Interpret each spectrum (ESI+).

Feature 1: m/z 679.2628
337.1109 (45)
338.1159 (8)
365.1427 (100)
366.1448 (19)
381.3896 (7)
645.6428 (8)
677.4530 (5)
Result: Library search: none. Tentative formulas, best first: C33H43O15+ (score 0.33, explains 67%). Retention time: 9.1 min.

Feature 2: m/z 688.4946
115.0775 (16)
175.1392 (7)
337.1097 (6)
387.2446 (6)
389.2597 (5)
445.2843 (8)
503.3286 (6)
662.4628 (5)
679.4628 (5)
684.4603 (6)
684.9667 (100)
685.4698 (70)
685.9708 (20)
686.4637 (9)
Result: Ion formula probably C37H70NO10+. This ion alone may not settle the call. Much of the strong signal is not assigned to this ion. Retention time: 9.1 min.

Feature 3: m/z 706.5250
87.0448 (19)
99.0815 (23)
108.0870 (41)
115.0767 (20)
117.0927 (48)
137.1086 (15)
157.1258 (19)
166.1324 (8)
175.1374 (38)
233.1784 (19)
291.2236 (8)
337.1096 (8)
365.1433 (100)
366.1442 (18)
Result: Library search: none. Formula: undetermined. Fragments with one fitting formula: 137.1086 C8H13N2+, 87.0448 C4H7O2+. Retention time: 9.2 min.

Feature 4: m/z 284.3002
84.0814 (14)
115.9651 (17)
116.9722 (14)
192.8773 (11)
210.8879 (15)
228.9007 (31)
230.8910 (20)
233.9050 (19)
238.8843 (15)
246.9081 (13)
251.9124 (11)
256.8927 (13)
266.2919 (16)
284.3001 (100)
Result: Likely inorganic or metal-containing ion. Retention time: 9.2 min.

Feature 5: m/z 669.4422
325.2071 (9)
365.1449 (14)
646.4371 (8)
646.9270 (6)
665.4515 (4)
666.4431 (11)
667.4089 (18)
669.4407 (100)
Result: Ion formula probably C35H67NaO8P+. This ion alone may not settle the call. Retention time: 9.3 min.

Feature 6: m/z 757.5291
117.0925 (2) <C6H13O2+>
157.1062 (1)
175.1364 (1)
186.1270 (1)
389.2560 (1)
447.3012 (3)
505.3425 (1)
563.3835 (1)
621.4255 (1)
622.4308 (1)
679.4683 (1)
737.5114 (1)
754.5060 (1)
757.5283 (100) <precursor>
Result: Ion formula probably C42H75N2NaO6P+. This ion alone may not settle the call. Retention time: 9.4 min.

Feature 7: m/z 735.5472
87.0448 (36) <C4H7O2+>
99.0820 (38) <C6H11O+>
108.0860 (92)
115.0761 (53) <C6H11O2+>
117.0927 (100) <C6H13O2+>
137.1079 (39)
157.1234 (38) <C9H17O2+>
166.1306 (30)
175.1349 (90)
176.1413 (9)
233.1793 (28)
291.2205 (11)
309.2347 (9)
367.2745 (14)
Result: Ion formula probably C42H76N2O6P+. This scan alone may not settle the call. Retention time: 9.4 min.

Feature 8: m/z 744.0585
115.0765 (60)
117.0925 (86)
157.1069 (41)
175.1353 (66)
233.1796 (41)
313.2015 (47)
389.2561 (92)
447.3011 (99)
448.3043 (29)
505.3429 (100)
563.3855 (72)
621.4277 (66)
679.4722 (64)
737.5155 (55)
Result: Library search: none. Formula: undetermined. Retention time: 9.4 min.

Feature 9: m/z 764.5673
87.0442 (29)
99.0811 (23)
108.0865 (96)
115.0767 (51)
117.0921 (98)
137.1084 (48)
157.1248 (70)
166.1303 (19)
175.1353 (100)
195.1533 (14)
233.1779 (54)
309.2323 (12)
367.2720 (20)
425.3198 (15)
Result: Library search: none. Formula: undetermined. Fragments with one fitting formula: 137.1084 C8H13N2+, 87.0442 C4H7O2+. Retention time: 9.6 min.

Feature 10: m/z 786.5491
117.0916 (2) <C6H13O2+>
157.1089 (1)
175.1376 (1)
186.1270 (1)
215.1458 (1) <C15H19O+>
313.2052 (1)
389.2571 (1)
447.3008 (2)
505.3422 (1)
563.3858 (1)
621.4244 (2)
622.4272 (1)
737.5119 (1)
786.5489 (100) <precursor>
Result: Tentatively the lipid PC O-36:6 (C44H78NO7P, [M+Na]+). This ion alone may not settle the call. Retention time: 9.6 min.

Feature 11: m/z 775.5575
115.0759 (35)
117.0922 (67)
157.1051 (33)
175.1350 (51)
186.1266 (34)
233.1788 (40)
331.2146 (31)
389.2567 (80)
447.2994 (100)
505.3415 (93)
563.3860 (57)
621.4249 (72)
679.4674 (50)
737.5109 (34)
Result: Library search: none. Formula: undetermined. Retention time: 9.6 min.

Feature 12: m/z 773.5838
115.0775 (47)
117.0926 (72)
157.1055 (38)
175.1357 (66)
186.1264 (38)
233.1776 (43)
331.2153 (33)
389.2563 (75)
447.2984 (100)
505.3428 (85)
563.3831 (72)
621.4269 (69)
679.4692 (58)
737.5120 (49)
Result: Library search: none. Formula: undetermined. Fragments with one fitting formula: 115.0775 C6H11O2+. Retention time: 9.6 min.

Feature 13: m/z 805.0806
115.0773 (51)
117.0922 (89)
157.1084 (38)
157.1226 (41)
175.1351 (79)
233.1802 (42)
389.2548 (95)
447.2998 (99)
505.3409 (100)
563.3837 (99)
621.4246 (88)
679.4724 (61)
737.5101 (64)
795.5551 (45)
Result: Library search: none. Formula: undetermined. Fragments with one fitting formula: 115.0773 C6H11O2+. Retention time: 9.8 min.

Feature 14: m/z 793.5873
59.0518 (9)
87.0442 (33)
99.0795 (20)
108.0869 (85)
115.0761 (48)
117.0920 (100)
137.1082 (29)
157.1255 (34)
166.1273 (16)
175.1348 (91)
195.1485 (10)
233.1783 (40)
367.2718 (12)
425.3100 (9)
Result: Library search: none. Formula: undetermined. Fragments with one fitting formula: 137.1082 C8H13N2+, 87.0442 C4H7O2+. Retention time: 9.8 min.

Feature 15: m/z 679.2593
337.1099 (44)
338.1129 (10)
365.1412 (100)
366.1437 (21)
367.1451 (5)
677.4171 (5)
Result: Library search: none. Tentative formulas, best first: C33H43O15+ (score 0.43, explains 89%); C31H44NaO15+ (score 0.10, explains 93%). Retention time: 9.8 min.

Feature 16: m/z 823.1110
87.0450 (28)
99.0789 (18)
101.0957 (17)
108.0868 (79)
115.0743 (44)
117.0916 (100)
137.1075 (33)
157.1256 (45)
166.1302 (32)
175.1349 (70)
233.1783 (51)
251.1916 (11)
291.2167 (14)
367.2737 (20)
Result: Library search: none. Formula: undetermined. Fragments with one fitting formula: 87.0450 C4H7O2+. Retention time: 10.0 min.

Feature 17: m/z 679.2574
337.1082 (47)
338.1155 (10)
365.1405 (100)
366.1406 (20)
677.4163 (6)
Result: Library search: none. Tentative formulas, best first: C33H43O15+ (score 0.23, explains 92%); C40H39O10+ (score 0.09, explains 92%). Retention time: 10.3 min.

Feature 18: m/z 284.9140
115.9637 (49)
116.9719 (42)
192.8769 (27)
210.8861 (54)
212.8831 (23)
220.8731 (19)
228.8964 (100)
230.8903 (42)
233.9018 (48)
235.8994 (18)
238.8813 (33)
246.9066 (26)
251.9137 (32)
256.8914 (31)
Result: Likely inorganic or metal-containing ion. Retention time: 10.3 min.

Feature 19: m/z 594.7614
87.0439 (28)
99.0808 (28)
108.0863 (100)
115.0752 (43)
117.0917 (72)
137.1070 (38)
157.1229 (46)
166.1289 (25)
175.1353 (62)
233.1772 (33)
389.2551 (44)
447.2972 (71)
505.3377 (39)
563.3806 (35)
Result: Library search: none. Formula: undetermined. Fragments with one fitting formula: 87.0439 C4H7O2+. Retention time: 10.4 min.

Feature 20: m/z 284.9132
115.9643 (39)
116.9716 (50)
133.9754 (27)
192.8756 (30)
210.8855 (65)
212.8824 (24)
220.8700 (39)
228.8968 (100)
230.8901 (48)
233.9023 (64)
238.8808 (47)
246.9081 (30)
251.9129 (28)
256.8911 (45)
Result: Likely inorganic or metal-containing ion. Retention time: 10.9 min.

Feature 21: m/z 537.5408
281.2989 (15) <C18H37N2+>
282.2813 (100) <C18H36NO+>
283.2845 (13)
299.3094 (20) <C18H39N2O+>
318.7953 (6)
336.8043 (10)
363.7969 (6)
381.8043 (14)
408.7880 (6)
426.7998 (18)
444.8147 (4)
471.8043 (5)
489.8052 (6)
535.3253 (12)
Result: Tentatively N-[2-(hexadecanoylamino)ethyl]hexadecanamide, CCCCCCCCCCCCCCCC(=O)NCCNC(=O)CCCCCCCCCCCCCCC or a related isomer (C34H68N2O2, [M+H]+). Likely class: Fatty Acyls. Retention time: 11.3 min.
Possible structures for C34H68N2O2 [M+H]+ (probability): N-[2-(hexadecanoylamino)ethyl]hexadecanamide, CCCCCCCCCCCCCCCC(=O)NCCNC(=O)CCCCCCCCCCCCCCC, p=66%; something else, p=34%

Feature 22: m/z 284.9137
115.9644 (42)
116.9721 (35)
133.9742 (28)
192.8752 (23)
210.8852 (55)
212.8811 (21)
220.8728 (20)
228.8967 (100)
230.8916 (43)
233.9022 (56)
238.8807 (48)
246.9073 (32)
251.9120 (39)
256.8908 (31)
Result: Likely inorganic or metal-containing ion. Retention time: 11.4 min.

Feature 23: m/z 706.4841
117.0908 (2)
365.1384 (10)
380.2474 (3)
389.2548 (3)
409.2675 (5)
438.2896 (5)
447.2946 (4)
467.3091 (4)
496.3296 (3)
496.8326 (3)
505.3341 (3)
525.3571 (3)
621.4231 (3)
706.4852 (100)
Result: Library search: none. Tentative formulas, best first: C40H69NO7P+ (score 0.18, explains 87%). Retention time: 11.7 min.

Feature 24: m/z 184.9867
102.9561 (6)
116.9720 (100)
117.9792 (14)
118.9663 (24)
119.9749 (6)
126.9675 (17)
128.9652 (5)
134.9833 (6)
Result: Likely inorganic or metal-containing ion. Retention time: 11.9 min.

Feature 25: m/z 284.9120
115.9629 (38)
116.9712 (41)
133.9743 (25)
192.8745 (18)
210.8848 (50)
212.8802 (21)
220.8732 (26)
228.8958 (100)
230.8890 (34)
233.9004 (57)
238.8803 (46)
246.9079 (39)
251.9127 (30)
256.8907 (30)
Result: Likely inorganic or metal-containing ion. Retention time: 11.9 min.

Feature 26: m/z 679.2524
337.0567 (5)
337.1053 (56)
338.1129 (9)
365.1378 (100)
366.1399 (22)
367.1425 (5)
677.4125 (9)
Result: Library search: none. Tentative formulas, best first: C40H39O10+ (score 0.12, explains 91%). Retention time: 12.0 min.

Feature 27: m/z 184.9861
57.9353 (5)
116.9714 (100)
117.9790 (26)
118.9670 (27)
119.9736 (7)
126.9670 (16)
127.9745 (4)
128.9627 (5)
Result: Likely inorganic or metal-containing ion. Retention time: 12.2 min.

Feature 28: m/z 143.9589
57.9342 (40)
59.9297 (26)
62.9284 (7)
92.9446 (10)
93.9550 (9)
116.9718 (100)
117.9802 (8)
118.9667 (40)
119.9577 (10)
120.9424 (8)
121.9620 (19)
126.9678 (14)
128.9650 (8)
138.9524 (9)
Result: Likely inorganic or metal-containing ion. Retention time: 12.2 min.

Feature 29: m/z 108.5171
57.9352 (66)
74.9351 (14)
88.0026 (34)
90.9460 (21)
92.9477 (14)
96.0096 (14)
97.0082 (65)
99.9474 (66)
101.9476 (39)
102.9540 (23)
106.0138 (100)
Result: Likely inorganic or metal-containing ion. This scan alone may not settle the call. Retention time: 12.2 min.

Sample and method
Species: Homo sapiens
Instrument: maXis
Preparation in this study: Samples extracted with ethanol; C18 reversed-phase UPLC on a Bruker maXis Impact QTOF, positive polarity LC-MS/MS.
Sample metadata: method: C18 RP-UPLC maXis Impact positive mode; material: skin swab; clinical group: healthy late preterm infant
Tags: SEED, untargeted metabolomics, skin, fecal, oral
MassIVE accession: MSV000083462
